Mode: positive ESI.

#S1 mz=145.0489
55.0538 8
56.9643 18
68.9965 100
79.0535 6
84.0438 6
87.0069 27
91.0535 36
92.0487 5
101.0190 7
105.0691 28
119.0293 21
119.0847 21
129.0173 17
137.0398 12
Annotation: Tentative composition C6H9O4+. Eluted at 2.0 min.
Peak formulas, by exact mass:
- 55.0538 C4H7+ (C2H2O4 lost)
- 68.9965 C3HO2+ (C3H8O2 lost)
- 87.0069 C3H3O3+ (C3H6O lost)
- 129.0173 C5H5O4+ (CH4 lost)

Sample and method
Source: Homo sapiens
MS platform: Orbitrap Fusion Lumos
Study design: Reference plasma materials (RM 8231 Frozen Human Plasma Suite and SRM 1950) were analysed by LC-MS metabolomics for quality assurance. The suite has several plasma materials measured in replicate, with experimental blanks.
Method: C18 HSS T3, positive mode
Group: suite 3 material C
Extract: cold ethanol protein precipitation
Material: plasma (NIST RM 8231 suite)
Project: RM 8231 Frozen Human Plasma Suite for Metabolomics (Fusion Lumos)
